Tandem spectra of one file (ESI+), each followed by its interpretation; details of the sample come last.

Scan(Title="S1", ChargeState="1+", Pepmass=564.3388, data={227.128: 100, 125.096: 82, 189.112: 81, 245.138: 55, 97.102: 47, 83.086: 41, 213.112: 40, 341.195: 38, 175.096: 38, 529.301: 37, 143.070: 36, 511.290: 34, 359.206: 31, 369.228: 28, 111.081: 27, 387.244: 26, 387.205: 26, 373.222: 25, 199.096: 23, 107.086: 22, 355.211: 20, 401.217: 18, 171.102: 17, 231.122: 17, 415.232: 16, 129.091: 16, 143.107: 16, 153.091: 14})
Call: Best ion formula, uncertain: C27H50NO11+. It comes off at 269 s.
Peak formulas, by exact mass: 529.301 = C27H45O10+ (H2O + NH3 lost) | 511.290 = C27H43O9+ (2 H2O + NH3 lost) | 415.232 = C21H35O8+ | 401.217 = C20H33O8+ | 373.222 = C19H33O7+ | 369.228 = C20H33O6+ | 359.206 = C18H31O7+ | 355.211 = C19H31O6+ | 341.195 = C18H29O6+ | 245.138 = C12H21O5+ | 231.122 = C11H19O5+ | 227.128 = C12H19O4+ | 213.112 = C11H17O4+ | 199.096 = C10H15O4+ | 189.112 = C9H17O4+ | 175.096 = C8H15O4+ | 171.102 = C9H15O3+ | 153.091 = C9H13O2+ | 143.107 = C8H15O2+ | 143.070 = C7H11O3+ | 129.091 = C7H13O2+ | 125.096 = C8H13O+ | 111.081 = C7H11O+ | 107.086 = C8H11+ | 97.102 = C7H13+ | 83.086 = C6H11+

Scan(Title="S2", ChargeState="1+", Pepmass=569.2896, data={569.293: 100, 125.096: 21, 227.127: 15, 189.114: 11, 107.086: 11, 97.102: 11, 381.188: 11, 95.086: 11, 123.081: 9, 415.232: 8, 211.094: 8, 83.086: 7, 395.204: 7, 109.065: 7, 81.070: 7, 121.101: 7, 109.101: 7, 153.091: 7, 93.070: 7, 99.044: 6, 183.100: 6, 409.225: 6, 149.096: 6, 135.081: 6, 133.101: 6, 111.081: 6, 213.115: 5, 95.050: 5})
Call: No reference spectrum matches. No confident formula. Fragments with one fitting formula: 149.096 C10H13O+, 135.081 C9H11O+, 133.101 C10H13+, 125.096 C8H13O+, 121.101 C9H13+, 111.081 C7H11O+, 109.101 C8H13+, 109.065 C7H9O+, 107.086 C8H11+, 99.044 C5H7O2+, 97.102 C7H13+, 95.086 C7H11+, 95.050 C6H7O+, 93.070 C7H9+, 83.086 C6H11+, 81.070 C6H9+. It comes off at 269 s.

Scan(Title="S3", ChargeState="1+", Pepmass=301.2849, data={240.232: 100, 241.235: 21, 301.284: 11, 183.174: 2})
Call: Likely lauramidopropyl dimethylamine oxide, CCCCCCCCCCCC(=O)NCCC[N+](C)(C)[O-] or a close isomer (C17H36N2O2, [M+H]+). Likely class: Fatty Acyls. It comes off at 265 s.
Peak formulas, by exact mass: 301.284 = C17H37N2O2+ (precursor) | 240.232 = C15H30NO+ (C2H7NO lost)
Possible structures for C17H36N2O2 [M+H]+ (probability): 76% lauramidopropyl dimethylamine oxide, CCCCCCCCCCCC(=O)NCCC[N+](C)(C)[O-] | 24% not listed

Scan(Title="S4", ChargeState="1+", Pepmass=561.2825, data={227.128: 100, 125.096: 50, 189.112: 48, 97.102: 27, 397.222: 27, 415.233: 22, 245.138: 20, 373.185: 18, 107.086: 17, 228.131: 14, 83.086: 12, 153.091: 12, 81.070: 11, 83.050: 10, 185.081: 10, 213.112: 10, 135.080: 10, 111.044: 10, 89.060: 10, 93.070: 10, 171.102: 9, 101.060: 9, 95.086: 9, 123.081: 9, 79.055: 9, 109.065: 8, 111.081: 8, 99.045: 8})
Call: Best ion formula, uncertain: C27H41N6O5S+. The call may need more than this one scan. It comes off at 268 s.
Peak formulas, by exact mass: 415.233 = C22H31N4O4+ | 397.222 = C14H33N6O5S+ | 245.138 = C12H21O5+ | 213.112 = C11H17O4+ | 189.112 = C9H17O4+ | 171.102 = C9H15O3+ | 135.080 = C9H11O+ | 125.096 = C8H13O+ | 111.081 = C7H11O+ | 111.044 = C6H7O2+ | 109.065 = C7H9O+ | 107.086 = C8H11+ | 101.060 = C5H9O2+ | 99.045 = C5H7O2+ | 97.102 = C7H13+ | 95.086 = C7H11+ | 93.070 = C7H9+ | 83.086 = C6H11+ | 83.050 = C5H7O+ | 81.070 = C6H9+ | 79.055 = C6H7+

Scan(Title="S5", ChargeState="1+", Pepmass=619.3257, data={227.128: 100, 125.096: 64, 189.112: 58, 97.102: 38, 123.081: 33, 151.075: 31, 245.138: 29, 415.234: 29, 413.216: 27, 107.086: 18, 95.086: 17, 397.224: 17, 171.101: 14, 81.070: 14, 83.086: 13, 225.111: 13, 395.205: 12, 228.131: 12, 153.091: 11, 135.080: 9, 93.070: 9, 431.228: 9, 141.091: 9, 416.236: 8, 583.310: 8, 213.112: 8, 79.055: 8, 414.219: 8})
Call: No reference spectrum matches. Ranked ion formulas (unconfirmed): C37H47O8+, score 0.70. Top candidate: [M+H]+ of C37H46O8. Under C37H47O8+: fragment formulas: 415.234 C21H35O8+, 413.216 C21H33O8+, 395.205 C21H31O7+, 245.138 C12H21O5+, 227.128 C12H19O4+, 225.111 C12H17O4+, 213.112 C11H17O4+, 189.112 C9H17O4+, 171.101 C9H15O3+, 153.091 C9H13O2+, 151.075 C9H11O2+, 141.091 C8H13O2+, 135.080 C9H11O+, 125.096 C8H13O+, 107.086 C8H11+, 97.102 C7H13+, 95.086 C7H11+, 93.070 C7H9+, 83.086 C6H11+, 81.070 C6H9+, 79.055 C6H7+. It comes off at 266 s.

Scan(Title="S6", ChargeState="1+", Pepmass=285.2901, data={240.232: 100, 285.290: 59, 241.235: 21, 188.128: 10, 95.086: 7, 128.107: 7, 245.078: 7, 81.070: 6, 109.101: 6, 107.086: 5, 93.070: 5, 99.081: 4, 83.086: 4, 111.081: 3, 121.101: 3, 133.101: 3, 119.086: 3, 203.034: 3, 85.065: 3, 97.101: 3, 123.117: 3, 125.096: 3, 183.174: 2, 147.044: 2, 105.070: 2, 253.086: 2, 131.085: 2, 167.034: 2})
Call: Tentatively N-[3-(Dimethylamino)propyl]dodecanamide, CCCCCCCCCCCC(=O)NCCCN(C)C or a related isomer (C17H36N2O, [M+H]+). It comes off at 265 s.
Peak formulas, by exact mass: 285.290 = C17H37N2O+ (precursor) | 240.232 = C15H30NO+ (C2H7N lost) | 128.107 = C7H14NO+ | 109.101 = C8H13+ | 107.086 = C8H11+ | 99.081 = C6H11O+ | 95.086 = C7H11+ | 93.070 = C7H9+ | 81.070 = C6H9+
Possible structures for C17H36N2O [M+H]+ (probability): 61% N-[3-(Dimethylamino)propyl]dodecanamide, CCCCCCCCCCCC(=O)NCCCN(C)C | 39% not listed

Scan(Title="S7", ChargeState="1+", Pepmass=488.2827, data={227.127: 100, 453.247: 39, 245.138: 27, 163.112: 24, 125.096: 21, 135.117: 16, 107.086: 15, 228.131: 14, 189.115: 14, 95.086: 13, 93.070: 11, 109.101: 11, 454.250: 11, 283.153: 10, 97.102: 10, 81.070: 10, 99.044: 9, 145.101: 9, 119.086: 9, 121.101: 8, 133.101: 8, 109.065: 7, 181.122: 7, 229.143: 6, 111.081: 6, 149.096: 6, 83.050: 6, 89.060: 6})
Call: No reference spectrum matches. No confident formula. Neutral losses: H2O + NH3 to 453.247. Fragments with one fitting formula: 163.112 C11H15O+, 149.096 C10H13O+, 145.101 C11H13+, 135.117 C10H15+, 133.101 C10H13+, 125.096 C8H13O+, 121.101 C9H13+, 119.086 C9H11+, 111.081 C7H11O+, 109.101 C8H13+, 109.065 C7H9O+, 107.086 C8H11+, 99.044 C5H7O2+, 97.102 C7H13+, 95.086 C7H11+, 93.070 C7H9+, 89.060 C4H9O2+, 83.050 C5H7O+, 81.070 C6H9+. It comes off at 270 s.

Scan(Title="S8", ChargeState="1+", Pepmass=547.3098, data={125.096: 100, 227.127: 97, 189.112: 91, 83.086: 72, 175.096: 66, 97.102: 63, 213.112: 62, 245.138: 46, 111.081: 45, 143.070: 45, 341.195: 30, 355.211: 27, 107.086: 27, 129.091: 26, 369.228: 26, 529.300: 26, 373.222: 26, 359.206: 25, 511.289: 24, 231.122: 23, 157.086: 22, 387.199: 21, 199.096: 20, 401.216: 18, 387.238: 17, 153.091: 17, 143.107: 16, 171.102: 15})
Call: Best ion formula, uncertain: C27H47O11+. It comes off at 268 s.
Peak formulas, by exact mass: 529.300 = C27H45O10+ (H2O lost) | 511.289 = C27H43O9+ (2 H2O lost) | 401.216 = C20H33O8+ | 387.238 = C20H35O7+ | 373.222 = C19H33O7+ | 369.228 = C20H33O6+ | 359.206 = C18H31O7+ | 355.211 = C19H31O6+ | 341.195 = C18H29O6+ | 245.138 = C12H21O5+ | 231.122 = C11H19O5+ | 227.127 = C12H19O4+ | 213.112 = C11H17O4+ | 199.096 = C10H15O4+ | 189.112 = C9H17O4+ | 175.096 = C8H15O4+ | 171.102 = C9H15O3+ | 157.086 = C8H13O3+ | 153.091 = C9H13O2+ | 143.107 = C8H15O2+ | 143.070 = C7H11O3+ | 129.091 = C7H13O2+ | 125.096 = C8H13O+ | 111.081 = C7H11O+ | 107.086 = C8H11+ | 97.102 = C7H13+ | 83.086 = C6H11+

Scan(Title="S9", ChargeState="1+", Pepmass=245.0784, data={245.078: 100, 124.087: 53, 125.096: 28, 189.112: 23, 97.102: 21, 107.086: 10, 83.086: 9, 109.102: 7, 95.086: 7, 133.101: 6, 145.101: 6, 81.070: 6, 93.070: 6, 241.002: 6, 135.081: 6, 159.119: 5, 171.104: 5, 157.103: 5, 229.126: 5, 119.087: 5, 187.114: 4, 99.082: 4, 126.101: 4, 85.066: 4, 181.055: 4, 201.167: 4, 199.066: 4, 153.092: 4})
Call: Ion formula C12H14NaO4+; adduct and structure open. This ion alone may not settle the call. It comes off at 266 s.

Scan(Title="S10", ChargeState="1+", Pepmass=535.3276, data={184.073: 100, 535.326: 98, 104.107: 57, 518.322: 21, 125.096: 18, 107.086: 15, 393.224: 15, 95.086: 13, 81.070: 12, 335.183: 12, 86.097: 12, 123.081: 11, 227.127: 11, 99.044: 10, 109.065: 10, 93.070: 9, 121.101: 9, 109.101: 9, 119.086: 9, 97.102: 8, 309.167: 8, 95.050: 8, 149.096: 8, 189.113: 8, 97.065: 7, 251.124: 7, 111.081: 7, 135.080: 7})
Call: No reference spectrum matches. Ranked ion formulas (unconfirmed): C31H43N4O4+, score 0.20. Fragments with one fitting formula: 149.096 C10H13O+, 135.080 C9H11O+, 125.096 C8H13O+, 121.101 C9H13+, 119.086 C9H11+, 111.081 C7H11O+, 109.101 C8H13+, 109.065 C7H9O+, 107.086 C8H11+, 104.107 C5H14NO+, 99.044 C5H7O2+, 97.102 C7H13+, 97.065 C6H9O+, 95.086 C7H11+, 95.050 C6H7O+, 93.070 C7H9+, 86.097 C5H12N+, 81.070 C6H9+. It comes off at 267 s.

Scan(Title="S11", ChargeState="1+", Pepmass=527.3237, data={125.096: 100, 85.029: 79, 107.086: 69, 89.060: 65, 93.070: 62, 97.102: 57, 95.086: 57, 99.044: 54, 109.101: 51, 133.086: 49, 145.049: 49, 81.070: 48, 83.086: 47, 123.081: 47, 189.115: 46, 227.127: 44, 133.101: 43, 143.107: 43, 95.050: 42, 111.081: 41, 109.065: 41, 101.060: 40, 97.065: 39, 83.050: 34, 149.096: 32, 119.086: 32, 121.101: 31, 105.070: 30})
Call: Best ion formula, uncertain: C28H47O9+. This ion alone may not settle the call. It comes off at 269 s.
Peak formulas, by exact mass: 227.127 = C12H19O4+ | 149.096 = C10H13O+ | 145.049 = C6H9O4+ | 143.107 = C8H15O2+ | 133.101 = C10H13+ | 133.086 = C6H13O3+ | 125.096 = C8H13O+ | 121.101 = C9H13+ | 119.086 = C9H11+ | 111.081 = C7H11O+ | 109.101 = C8H13+ | 109.065 = C7H9O+ | 107.086 = C8H11+ | 105.070 = C8H9+ | 101.060 = C5H9O2+ | 99.044 = C5H7O2+ | 97.102 = C7H13+ | 97.065 = C6H9O+ | 95.086 = C7H11+ | 95.050 = C6H7O+ | 93.070 = C7H9+ | 89.060 = C4H9O2+ | 85.029 = C4H5O2+ | 83.086 = C6H11+ | 83.050 = C5H7O+ | 81.070 = C6H9+

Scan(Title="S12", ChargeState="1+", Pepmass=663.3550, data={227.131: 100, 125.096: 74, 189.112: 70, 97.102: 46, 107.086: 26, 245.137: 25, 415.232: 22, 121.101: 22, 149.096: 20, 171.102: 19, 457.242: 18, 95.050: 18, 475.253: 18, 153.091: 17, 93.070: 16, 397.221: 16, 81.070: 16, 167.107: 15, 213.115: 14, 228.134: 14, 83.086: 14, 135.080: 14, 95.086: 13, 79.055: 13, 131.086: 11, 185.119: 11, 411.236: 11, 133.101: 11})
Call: Ion C32H55O14+, likely [M+H]+ of C32H54O14; structure open. It comes off at 270 s.
Peak formulas, by exact mass: 475.253 = C23H39O10+ | 457.242 = C23H37O9+ | 415.232 = C21H35O8+ | 411.236 = C22H35O7+ | 397.221 = C21H33O7+ | 245.137 = C12H21O5+ | 189.112 = C9H17O4+ | 171.102 = C9H15O3+ | 167.107 = C10H15O2+ | 153.091 = C9H13O2+ | 149.096 = C10H13O+ | 135.080 = C9H11O+ | 133.101 = C10H13+ | 131.086 = C10H11+ | 125.096 = C8H13O+ | 121.101 = C9H13+ | 107.086 = C8H11+ | 97.102 = C7H13+ | 95.086 = C7H11+ | 95.050 = C6H7O+ | 93.070 = C7H9+ | 83.086 = C6H11+ | 81.070 = C6H9+ | 79.055 = C6H7+

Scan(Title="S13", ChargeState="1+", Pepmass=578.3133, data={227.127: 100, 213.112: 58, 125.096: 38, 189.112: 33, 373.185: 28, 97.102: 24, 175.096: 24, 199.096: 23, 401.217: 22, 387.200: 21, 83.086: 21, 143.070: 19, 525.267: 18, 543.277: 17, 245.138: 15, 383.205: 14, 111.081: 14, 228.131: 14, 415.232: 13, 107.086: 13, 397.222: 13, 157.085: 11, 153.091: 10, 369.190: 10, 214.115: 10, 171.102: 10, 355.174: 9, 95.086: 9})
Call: Best ion formula, uncertain: C27H48NO12+. It comes off at 266 s.
Peak formulas, by exact mass: 525.267 = C27H41O10+ (2 H2O + NH3 lost) | 415.232 = C21H35O8+ | 401.217 = C20H33O8+ | 397.222 = C21H33O7+ | 387.200 = C19H31O8+ | 383.205 = C20H31O7+ | 373.185 = C18H29O8+ | 369.190 = C19H29O7+ | 355.174 = C18H27O7+ | 245.138 = C12H21O5+ | 227.127 = C12H19O4+ | 213.112 = C11H17O4+ | 199.096 = C10H15O4+ | 189.112 = C9H17O4+ | 175.096 = C8H15O4+ | 171.102 = C9H15O3+ | 157.085 = C8H13O3+ | 153.091 = C9H13O2+ | 143.070 = C7H11O3+ | 125.096 = C8H13O+ | 111.081 = C7H11O+ | 107.086 = C8H11+ | 97.102 = C7H13+ | 95.086 = C7H11+ | 83.086 = C6H11+

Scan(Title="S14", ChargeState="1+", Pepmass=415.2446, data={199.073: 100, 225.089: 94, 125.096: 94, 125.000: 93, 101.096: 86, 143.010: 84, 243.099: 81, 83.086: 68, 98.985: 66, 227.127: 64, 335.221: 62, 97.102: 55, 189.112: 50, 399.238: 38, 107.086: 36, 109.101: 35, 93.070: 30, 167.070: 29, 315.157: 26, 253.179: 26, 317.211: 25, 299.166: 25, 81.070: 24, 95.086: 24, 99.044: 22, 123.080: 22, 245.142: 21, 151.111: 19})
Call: Likely bis(2-butoxyethyl) 2-(3-hydroxybutoxy)ethyl phosphate, CCCCOCCOP(=O)(OCCOCCCC)OCCOCCC(C)O or a close isomer (C18H39O8P, [M+H]+). Likely class: Organic phosphoric acids and derivatives. It comes off at 265 s.
Peak formulas, by exact mass: 315.157 = C12H28O7P+ | 253.179 = C15H25O3+ | 243.099 = C8H20O6P+ | 227.127 = C12H19O4+ | 225.089 = C8H18O5P+ | 199.073 = C6H16O5P+ | 189.112 = C9H17O4+ | 167.070 = C9H11O3+ | 151.111 = C10H15O+ | 143.010 = C2H8O5P+ | 125.096 = C8H13O+ | 125.000 = C2H6O4P+ | 109.101 = C8H13+ | 107.086 = C8H11+ | 101.096 = C6H13O+ | 99.044 = C5H7O2+ | 98.985 = H4O4P+ | 97.102 = C7H13+ | 95.086 = C7H11+ | 93.070 = C7H9+ | 83.086 = C6H11+ | 81.070 = C6H9+
Possible structures for C18H39O8P [M+H]+ (probability): 18% bis(2-butoxyethyl) 2-(3-hydroxybutoxy)ethyl phosphate, CCCCOCCOP(=O)(OCCOCCCC)OCCOCCC(C)O | 11% bis(2-butoxyethyl) 2-(4-hydroxybutoxy)ethyl phosphate, CCCCOCCOP(=O)(OCCOCCCC)OCCOCCCCO | 71% not listed

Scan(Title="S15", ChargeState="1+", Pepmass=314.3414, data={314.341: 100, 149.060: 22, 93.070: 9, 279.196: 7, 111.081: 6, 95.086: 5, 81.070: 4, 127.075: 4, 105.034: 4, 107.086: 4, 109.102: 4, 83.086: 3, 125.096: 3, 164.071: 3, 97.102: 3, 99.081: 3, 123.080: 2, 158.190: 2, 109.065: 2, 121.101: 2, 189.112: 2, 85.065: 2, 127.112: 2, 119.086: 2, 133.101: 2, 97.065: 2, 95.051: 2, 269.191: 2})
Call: Ion formula C20H44NO+; adduct and structure open. This scan alone may not settle the call. It comes off at 268 s.

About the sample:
Listed for the study as a whole: Homo sapiens, environmental samples
Acquired on: Orbitrap (Q-Exactive)
Preparation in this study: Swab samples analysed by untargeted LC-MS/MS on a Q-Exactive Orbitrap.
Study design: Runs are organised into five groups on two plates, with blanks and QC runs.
Sample: material: swab
